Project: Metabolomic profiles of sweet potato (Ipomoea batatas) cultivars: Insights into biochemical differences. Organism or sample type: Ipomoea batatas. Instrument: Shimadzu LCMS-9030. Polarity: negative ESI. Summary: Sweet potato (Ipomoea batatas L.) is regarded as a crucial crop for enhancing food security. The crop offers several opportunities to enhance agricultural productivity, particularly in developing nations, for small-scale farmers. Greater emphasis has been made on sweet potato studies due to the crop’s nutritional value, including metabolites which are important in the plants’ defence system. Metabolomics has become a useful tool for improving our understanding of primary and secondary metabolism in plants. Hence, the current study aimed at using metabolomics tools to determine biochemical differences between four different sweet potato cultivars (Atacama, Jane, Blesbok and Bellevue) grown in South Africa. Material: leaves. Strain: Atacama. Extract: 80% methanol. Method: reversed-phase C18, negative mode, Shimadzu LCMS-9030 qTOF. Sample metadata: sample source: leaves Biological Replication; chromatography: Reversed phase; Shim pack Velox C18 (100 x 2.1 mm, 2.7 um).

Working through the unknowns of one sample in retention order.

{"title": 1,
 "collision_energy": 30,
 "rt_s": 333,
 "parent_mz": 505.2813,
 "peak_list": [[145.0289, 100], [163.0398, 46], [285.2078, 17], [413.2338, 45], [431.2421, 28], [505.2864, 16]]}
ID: Best ion formula, uncertain: C28H41O8-. A better scan would help confirm this. Estimated probability 0.90.
Peak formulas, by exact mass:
145.0289 C9H5O2-
163.0398 C9H7O3-
285.2078 C16H29O4-
413.2338 C25H33O5- (C3H8O3 lost)
431.2421 C25H35O6- (C3H6O2 lost)

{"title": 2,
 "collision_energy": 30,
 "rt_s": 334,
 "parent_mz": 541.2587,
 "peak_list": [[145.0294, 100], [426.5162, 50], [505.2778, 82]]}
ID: Best ion formula, uncertain: C28H42ClO8-. This ion alone may not settle the call. Estimated probability 0.75.
Peak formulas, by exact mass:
145.0294 C9H5O2-
505.2778 C28H41O8- (HCl lost)

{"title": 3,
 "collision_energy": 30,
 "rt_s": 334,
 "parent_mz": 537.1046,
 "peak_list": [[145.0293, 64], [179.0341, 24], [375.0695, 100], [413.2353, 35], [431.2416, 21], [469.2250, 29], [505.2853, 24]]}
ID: Tentatively 3,4-di-O-caffeoylquinic acid, O=C(C=Cc1ccc(O)c(O)c1)OC1CC(O)(C(=O)O)CC(O)C1OC(=O)C=Cc1ccc(O)c(O)c1 (C25H24O12, [M+Na-2H]-). This ion alone may not settle the call. Estimated probability 0.69.
Peak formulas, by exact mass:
145.0293 C9H5O2-
179.0341 C9H7O4-
375.0695 C16H16NaO9- (C9H6O3 lost)

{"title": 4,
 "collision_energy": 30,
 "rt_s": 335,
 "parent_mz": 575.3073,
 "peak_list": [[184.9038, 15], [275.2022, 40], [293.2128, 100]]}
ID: Tentatively the lipid MGMG 18:3;O (C27H46O10, [M+HCOO]-). A better scan would help confirm this. Estimated probability 0.67.
Peak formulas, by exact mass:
275.2022 C18H27O2-
293.2128 C18H29O3-

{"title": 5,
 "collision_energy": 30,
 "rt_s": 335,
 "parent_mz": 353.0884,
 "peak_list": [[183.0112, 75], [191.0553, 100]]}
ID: Likely Chlorogenic Acid, O=C(C=Cc1ccc(O)c(O)c1)OC1CC(O)(C(=O)O)CC(O)C1O (C16H18O9, [M-H]-). Estimated probability 0.77.
Candidates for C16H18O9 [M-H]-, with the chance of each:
0.77 Chlorogenic Acid, O=C(C=Cc1ccc(O)c(O)c1)OC1CC(O)(C(=O)O)CC(O)C1O
0.23 other
Peak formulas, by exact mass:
191.0553 C7H11O6- quinate

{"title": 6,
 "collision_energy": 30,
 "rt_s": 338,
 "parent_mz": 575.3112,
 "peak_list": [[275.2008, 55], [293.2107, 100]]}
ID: Tentatively the lipid MGMG 18:3;O (C27H46O10, [M+HCOO]-). Estimated probability 0.71.
Peak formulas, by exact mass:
275.2008 C18H27O2-
293.2107 C18H29O3-

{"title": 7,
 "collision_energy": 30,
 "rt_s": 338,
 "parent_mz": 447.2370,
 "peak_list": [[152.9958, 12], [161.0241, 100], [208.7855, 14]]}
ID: Likely formula C25H36O7 ([M-H]-, ion C25H35O7-). A better scan would help confirm this. Estimated probability 0.89.
Peak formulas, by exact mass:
161.0241 C9H5O3-

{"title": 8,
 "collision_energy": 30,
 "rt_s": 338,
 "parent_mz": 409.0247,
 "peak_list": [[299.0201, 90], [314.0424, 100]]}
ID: Likely formula C17H14O10S ([M-H]-, ion C17H13O10S-). Likely class: Flavonoids. Estimated probability 0.99.
Peak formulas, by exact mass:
314.0424 C16H10O7-•
